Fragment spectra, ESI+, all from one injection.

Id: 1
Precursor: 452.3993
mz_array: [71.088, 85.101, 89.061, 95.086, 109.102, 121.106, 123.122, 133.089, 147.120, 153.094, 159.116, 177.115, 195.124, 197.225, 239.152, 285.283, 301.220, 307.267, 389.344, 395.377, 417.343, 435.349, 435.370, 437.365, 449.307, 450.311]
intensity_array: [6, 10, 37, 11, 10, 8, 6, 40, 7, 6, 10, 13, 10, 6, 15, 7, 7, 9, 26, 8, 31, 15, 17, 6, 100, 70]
Tentative composition C24H54NO6+. A better scan would help confirm this. Much of the strong signal is not assigned to this ion. RT 488 s.

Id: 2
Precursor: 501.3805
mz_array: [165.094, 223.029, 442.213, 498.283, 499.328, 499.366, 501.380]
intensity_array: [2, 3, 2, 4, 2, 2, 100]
Tentative composition C26H54NaO7+. This ion alone may not settle the call. RT 489 s.

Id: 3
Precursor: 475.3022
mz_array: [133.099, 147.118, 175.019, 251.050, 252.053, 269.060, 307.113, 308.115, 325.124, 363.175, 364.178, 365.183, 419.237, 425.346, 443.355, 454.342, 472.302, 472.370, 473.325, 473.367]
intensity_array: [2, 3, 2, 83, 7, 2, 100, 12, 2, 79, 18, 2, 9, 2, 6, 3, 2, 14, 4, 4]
Ion C28H44O4P+, likely [M+H]+ of C28H43O4P; structure open. RT 490 s.
Chance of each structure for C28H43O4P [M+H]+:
  bis(2,4-ditert-butylphenyl) hydrogen phosphate, CC(C)(C)c1ccc(OP(=O)(O)Oc2ccc(C(C)(C)C)cc2C(C)(C)C)c(C(C)(C)C)c1, p=30%
  bis(2,6-ditert-butylphenyl) hydrogen phosphate, CC(C)(C)c1cccc(C(C)(C)C)c1OP(=O)(O)Oc1c(C(C)(C)C)cccc1C(C)(C)C, p=7%
  CC(C)(C)CC(C)(C)c1ccc(OP(=O)(O)Oc2ccc(C(C)(C)CC(C)(C)C)cc2)cc1, p=4%
  bis(3,5-ditert-butylphenyl) hydrogen phosphate, CC(C)(C)c1cc(OP(=O)(O)Oc2cc(C(C)(C)C)cc(C(C)(C)C)c2)cc(C(C)(C)C)c1, p=3%
  other, p=56%

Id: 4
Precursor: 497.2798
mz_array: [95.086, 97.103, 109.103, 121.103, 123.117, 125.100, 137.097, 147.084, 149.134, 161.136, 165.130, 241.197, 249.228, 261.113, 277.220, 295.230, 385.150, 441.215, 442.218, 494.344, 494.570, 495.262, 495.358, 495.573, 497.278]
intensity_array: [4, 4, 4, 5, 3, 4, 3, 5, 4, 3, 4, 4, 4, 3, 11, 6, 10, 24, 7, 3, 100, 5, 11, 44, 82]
Tentative composition C24H41N4O5S+. A better scan would help confirm this. Much of the strong signal is not assigned to this ion. RT 491 s.

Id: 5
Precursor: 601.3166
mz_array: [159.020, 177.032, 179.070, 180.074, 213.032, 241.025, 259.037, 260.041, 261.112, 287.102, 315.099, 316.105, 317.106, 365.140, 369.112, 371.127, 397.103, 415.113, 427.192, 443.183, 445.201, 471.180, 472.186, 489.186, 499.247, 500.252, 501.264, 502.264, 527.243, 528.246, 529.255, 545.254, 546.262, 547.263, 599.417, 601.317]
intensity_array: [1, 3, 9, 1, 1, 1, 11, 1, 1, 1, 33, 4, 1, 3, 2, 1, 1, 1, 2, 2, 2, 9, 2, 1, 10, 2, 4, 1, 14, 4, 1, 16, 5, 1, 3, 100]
Ion C28H51NaO10P+, likely [M+Na]+ of C28H51O10P; structure open. A better scan would help confirm this. RT 493 s.

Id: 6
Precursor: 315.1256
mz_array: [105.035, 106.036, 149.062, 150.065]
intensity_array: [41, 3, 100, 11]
[M+H]+ of C18H18O5; probably Diethylene glycol dibenzoate, O=C(OCCOCCOC(=O)c1ccccc1)c1ccccc1 or a near isomer. RT 493 s.
Chance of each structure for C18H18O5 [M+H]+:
  Diethylene glycol dibenzoate, O=C(OCCOCCOC(=O)c1ccccc1)c1ccccc1, p=45%
  other, p=55%

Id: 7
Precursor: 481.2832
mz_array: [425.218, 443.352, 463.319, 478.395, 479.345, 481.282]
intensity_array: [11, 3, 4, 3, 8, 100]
Tentative composition C32H37N2O2+. A better scan would help confirm this. RT 495 s.

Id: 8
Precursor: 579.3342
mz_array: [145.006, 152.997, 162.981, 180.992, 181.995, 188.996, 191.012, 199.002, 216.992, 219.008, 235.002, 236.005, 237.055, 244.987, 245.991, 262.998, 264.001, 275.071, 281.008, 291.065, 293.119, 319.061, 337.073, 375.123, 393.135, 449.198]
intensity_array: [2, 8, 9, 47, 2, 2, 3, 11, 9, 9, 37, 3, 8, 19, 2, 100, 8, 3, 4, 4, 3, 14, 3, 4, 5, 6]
Tentative composition C28H52O10P+. A better scan would help confirm this. RT 496 s.

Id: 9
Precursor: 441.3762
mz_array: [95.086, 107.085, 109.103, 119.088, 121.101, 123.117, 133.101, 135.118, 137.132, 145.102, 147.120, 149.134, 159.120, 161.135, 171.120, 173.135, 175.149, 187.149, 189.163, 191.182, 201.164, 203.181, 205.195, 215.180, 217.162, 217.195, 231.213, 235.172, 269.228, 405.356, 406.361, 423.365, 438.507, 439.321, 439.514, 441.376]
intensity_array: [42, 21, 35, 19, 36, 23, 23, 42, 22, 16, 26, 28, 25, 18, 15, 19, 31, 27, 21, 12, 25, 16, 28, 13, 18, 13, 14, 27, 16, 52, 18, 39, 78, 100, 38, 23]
Ion formula C30H49O2+; adduct and structure open. A better scan would help confirm this. RT 502 s.
Chance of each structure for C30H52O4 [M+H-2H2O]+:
  Protopanaxatriol, CC(C)=CCCC(C)(O)C1CCC2(C)C1C(O)CC1C3(C)CCC(O)C(C)(C)C3C(O)CC12C, p=30%
  other, p=70%

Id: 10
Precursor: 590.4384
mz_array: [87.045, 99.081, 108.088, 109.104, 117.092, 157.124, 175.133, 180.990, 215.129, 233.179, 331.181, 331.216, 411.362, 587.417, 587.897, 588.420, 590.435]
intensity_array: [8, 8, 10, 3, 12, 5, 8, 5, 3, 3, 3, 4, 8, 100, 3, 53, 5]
Low-mass fragments fit 157.124 C9H17O2+, 87.045 C4H7O2+. RT 504 s.

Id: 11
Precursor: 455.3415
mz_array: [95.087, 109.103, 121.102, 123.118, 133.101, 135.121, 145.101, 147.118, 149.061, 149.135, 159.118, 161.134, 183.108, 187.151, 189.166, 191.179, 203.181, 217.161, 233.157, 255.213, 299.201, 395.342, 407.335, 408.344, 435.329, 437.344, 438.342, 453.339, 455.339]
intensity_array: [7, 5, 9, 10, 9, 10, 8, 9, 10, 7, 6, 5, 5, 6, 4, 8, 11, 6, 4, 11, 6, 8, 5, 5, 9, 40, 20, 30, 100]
Precursor loses CH4S to 407.335. Low-mass fragments fit 123.118 C9H15+, 109.103 C8H13+, 95.087 C7H11+. RT 508 s.

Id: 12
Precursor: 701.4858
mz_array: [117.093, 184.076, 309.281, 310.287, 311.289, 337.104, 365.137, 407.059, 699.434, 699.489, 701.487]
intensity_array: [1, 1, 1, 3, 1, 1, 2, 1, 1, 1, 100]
Tentative composition C36H70NaO11+. A better scan would help confirm this. RT 509 s.

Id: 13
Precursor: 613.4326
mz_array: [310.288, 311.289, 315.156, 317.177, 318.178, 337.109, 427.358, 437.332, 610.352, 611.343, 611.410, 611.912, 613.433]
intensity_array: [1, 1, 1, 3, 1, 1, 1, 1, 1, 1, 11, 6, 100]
Tentative composition C32H62NaO9+. This ion alone may not settle the call. RT 512 s.

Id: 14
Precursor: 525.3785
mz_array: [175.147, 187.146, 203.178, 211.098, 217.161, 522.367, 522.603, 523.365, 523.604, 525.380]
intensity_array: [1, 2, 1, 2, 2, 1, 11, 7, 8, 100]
Ion formula C28H54NaO7+; adduct and structure open. A better scan would help confirm this. RT 514 s.

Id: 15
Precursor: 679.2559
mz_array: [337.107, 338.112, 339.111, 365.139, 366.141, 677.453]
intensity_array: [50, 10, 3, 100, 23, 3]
Tentative formulas, best first: C33H43O15+ (88% of fragment height); C40H39O10+ (88% of fragment height); C31H44NaO15+ (88% of fragment height). RT 519 s.

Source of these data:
Organism: Homo sapiens
Instrument: maXis
Preparation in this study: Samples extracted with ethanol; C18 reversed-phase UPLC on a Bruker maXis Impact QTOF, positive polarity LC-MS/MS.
Clinical group: healthy late preterm infant
Material: oral cavity swab
Method: C18 RP-UPLC maXis Impact positive mode
Tags: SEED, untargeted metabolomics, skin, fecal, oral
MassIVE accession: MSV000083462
